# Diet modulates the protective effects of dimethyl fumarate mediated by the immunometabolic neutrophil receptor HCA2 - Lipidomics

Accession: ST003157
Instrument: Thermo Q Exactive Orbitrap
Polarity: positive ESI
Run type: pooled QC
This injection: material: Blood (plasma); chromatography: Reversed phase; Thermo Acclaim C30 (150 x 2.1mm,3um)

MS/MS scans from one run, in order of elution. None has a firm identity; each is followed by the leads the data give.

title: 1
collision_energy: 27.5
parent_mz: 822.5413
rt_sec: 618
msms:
  86.0967: 71  # C5H12N+
  162.9560: 63  # C2H5KO4P+
  184.0740: 999
Interpretation: Probably PC 36:3, C44H82NO8P, as [M+K]+. This ion alone may not settle the call. Confidence 0.85. The spectrum may be mixed.

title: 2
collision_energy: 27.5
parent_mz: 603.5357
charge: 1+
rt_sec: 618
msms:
  54.0172: 100
  57.0705: 311  # C4H9+
  67.0548: 275  # C5H7+
  69.0705: 162  # C5H9+
  71.0861: 394  # C5H11+
  81.0701: 614  # C6H9+
  83.0861: 251  # C6H11+
  85.1016: 239  # C6H13+
  86.8774: 132
  91.9498: 546
  93.0704: 139  # C7H9+
  95.0860: 999  # C7H11+
  97.0653: 124  # C6H9O+
  97.1017: 286  # C7H13+
  108.9360: 127
  109.1019: 379  # C8H13+
  123.1175: 199  # C9H15+
  341.3086: 278  # C21H41O3+
  428.1487: 152
  491.2985: 292
  491.3601: 148
  603.5369: 378  # C39H71O4+ precursor
Interpretation: C39H71O4+; most likely C39H72O5 as [M+H-H2O]+. No structure assigned. Confidence 0.77.

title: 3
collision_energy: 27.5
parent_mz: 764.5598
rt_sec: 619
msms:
  54.0662: 92
  86.0968: 387  # C5H12N+
  91.9494: 252
  91.9545: 156
  99.8670: 108
  108.9648: 111
  146.9821: 999  # C2H5NaO4P+
  184.0742: 349
  267.3096: 111
  279.2687: 151
  327.9694: 147
  705.4874: 325  # C39H71NaO7P+
Interpretation: C42H80NNaO7P+; most likely C42H80NO7P as [M+Na]+. No structure assigned. Class: Glycerophospholipids. A better scan would help confirm this. Confidence 0.86.

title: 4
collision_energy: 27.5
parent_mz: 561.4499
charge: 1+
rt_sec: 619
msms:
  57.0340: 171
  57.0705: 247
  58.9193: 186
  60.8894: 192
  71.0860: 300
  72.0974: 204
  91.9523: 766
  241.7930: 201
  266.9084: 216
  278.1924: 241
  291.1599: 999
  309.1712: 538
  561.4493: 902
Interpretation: No confident match or formula.

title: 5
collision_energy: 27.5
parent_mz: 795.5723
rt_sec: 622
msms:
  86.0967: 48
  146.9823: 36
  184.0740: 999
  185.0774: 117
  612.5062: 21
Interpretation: Tentative composition C45H81NO8P+. The spectrum may be mixed.

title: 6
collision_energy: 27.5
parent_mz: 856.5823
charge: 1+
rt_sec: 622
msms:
  67.0546: 24
  81.0701: 30
  86.0967: 379  # C5H12N+
  91.0549: 20
  95.0859: 31
  119.0859: 24
  146.9823: 696  # C2H5NaO4P+
  469.2722: 26
  513.2415: 46  # C27H39NaO6P+
  651.5359: 140
  673.5191: 999
  797.5098: 118  # C45H75NaO8P+
  856.5778: 26  # C48H84NNaO8P+ precursor
Interpretation: C48H84NNaO8P+; most likely C48H84NO8P as [M+Na]+. No structure assigned. Class: Glycerophospholipids. Confidence 0.89.

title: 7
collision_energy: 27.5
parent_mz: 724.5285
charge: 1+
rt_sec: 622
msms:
  57.9265: 152
  64.8968: 158
  67.0546: 248  # C5H7+
  79.0543: 259  # C6H7+
  81.0703: 292  # C6H9+
  91.0544: 251  # C7H7+
  91.9514: 860
  93.0700: 280  # C7H9+
  95.0855: 257  # C7H11+
  105.0704: 266  # C8H9+
  119.0864: 306  # C9H11+
  121.1021: 224  # C9H13+
  129.0552: 166  # C6H9O3+
  147.1186: 165
  180.9223: 191
  203.1801: 372  # C15H23+
  361.2747: 730  # C23H37O3+
  364.2612: 816  # C18H39NO4P+
  495.2684: 414
  496.2728: 999
  552.3314: 722
  608.3950: 353
Interpretation: Composition C41H75NO7P+; not identified further. Class: Glycerophospholipids. Confidence 0.96.

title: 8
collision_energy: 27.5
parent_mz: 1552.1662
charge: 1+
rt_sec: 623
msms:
  109.5632: 75
  113.7168: 80
  130.2718: 80
  142.4640: 90
  146.9820: 166
  159.1414: 88
  184.0741: 999  # C5H15NO4P+
  206.2366: 97
  292.3528: 108
  305.0586: 131
  1236.0808: 147
Interpretation: Tentatively CCCCCCCCCCCCCC(=O)NC(COCCC(CCCCCCC)OC(=O)CCCCCCCCCCC)COP(=O)(O)OCCNC(=O)NCCOP(=O)(O)OCC(COCCC(CCCCCCC)OC(=O)CCCCCCCCCCC)NC(=O)CCCCCCCCCCCCC or a related isomer (C83H164N4O17P2, [M+H]+). Confidence 0.59.
Candidates for C83H164N4O17P2 [M+H]+, with the chance of each: CCCCCCCCCCCCCC(=O)NC(COCCC(CCCCCCC)OC(=O)CCCCCCCCCCC)COP(=O)(O)OCCNC(=O)NCCOP(=O)(O)OCC(COCCC(CCCCCCC)OC(=O)CCCCCCCCCCC)NC(=O)CCCCCCCCCCCCC (59%); not listed (41%)

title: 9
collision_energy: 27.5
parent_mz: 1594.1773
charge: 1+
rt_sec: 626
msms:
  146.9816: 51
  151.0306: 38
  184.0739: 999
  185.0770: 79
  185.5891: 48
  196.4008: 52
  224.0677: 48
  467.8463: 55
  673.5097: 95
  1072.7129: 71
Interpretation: Probably PC 36:2, C44H84NO8P, as [2M+Na]+. This ion alone may not settle the call. Confidence 0.72.

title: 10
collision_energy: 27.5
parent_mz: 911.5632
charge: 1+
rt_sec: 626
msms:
  72.1007: 61
  91.9534: 366
  148.0186: 77
  283.0202: 999  # C6H13NaO9P+
  354.0995: 79
  629.5467: 209
Interpretation: C47H85NaO13P+; most likely C47H85O13P as [M+Na]+. No structure assigned. Class: Glycerophospholipids. Confidence 0.85.

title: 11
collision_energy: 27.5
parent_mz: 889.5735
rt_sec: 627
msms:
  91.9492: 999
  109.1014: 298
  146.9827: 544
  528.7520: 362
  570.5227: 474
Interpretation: Tentative composition C47H86O13P+. This ion alone may not settle the call. Much of the strong signal is not assigned to this ion.

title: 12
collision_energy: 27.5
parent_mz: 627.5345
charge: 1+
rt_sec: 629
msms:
  55.0547: 145  # C4H7+
  57.0704: 752  # C4H9+
  67.0546: 462  # C5H7+
  69.0702: 228  # C5H9+
  71.0858: 648  # C5H11+
  79.0545: 236  # C6H7+
  81.0702: 612  # C6H9+
  83.0858: 310  # C6H11+
  85.1015: 541  # C6H13+
  91.0545: 431  # C7H7+
  91.9503: 149
  93.0703: 304  # C7H9+
  95.0859: 775  # C7H11+
  97.0654: 86  # C6H9O+
  97.1016: 275  # C7H13+
  105.0703: 364  # C8H9+
  107.0859: 166  # C8H11+
  109.1015: 380  # C8H13+
  111.1172: 117  # C8H15+
  117.0702: 98  # C9H9+
  119.0860: 436  # C9H11+
  121.1016: 163  # C9H13+
  123.1172: 185  # C9H15+
  131.0860: 165  # C10H11+
  133.1017: 276  # C10H13+
  137.1330: 100  # C10H17+
  145.1019: 70  # C11H13+
  147.1173: 125  # C11H15+
  157.1020: 68  # C12H13+
  161.1331: 63  # C12H17+
  171.1176: 78  # C13H15+
  203.1800: 212  # C15H23+
  267.2698: 66  # C18H35O+
  341.3061: 999  # C21H41O3+
  395.3174: 66  # C24H43O4+
  627.5354: 161  # C41H71O4+ precursor
Interpretation: Tentative composition C41H71O4+. Confidence 0.51.

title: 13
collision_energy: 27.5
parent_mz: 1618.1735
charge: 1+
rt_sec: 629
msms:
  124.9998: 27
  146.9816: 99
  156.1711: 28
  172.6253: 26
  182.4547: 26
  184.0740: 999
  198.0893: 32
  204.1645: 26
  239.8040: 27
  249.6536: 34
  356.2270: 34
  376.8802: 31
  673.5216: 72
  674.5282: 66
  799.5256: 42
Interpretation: Tentative composition C90H168N2NaO16P2+.

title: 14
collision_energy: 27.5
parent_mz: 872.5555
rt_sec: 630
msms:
  86.0968: 861  # C5H12N+
  91.9528: 467
  102.0554: 120  # C4H8NO2+
  162.9558: 999  # C2H5KO4P+
  213.2572: 100  # C15H33+
  813.4814: 185  # C45H75KO8P+
Interpretation: A weak lead: PC 40:6, C48H84NO8P, [M+K]+. This ion alone may not settle the call. Confidence 0.67.

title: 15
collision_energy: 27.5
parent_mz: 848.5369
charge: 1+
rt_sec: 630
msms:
  61.0889: 26
  86.0965: 44  # C5H12N+
  91.9524: 257
  102.0560: 28
  120.9665: 166
  124.0375: 115  # C4H7NNaO2+
  146.9821: 69  # C2H5NaO4P+
  162.9562: 49
  184.0741: 155
  222.0147: 999  # C4H10NNaO6P+
  597.4818: 37
  649.5149: 79
Interpretation: Tentative composition C45H80NNaO10P+. Confidence 0.50.
Candidates for C45H80NO10P [M+Na]+, with the chance of each: CCCCCC=CCC=CCC=CCC=CCCCC(=O)OC(COC(=O)CCCCCCCCCCCCCCCCC)COP(=O)(O)OCCNCC(=O)O (45%); not listed (55%)

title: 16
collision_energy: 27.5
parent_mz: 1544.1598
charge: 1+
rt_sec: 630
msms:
  139.9779: 41
  146.9823: 48
  184.0739: 999  # C5H15NO4P+
  210.2861: 56
  270.3231: 52
  271.3426: 59
  396.0247: 64
  673.5123: 75
  733.8782: 78
  797.5179: 93
  801.1001: 75
  1238.0551: 76
Interpretation: Tentative composition C86H165N2O16P2+.
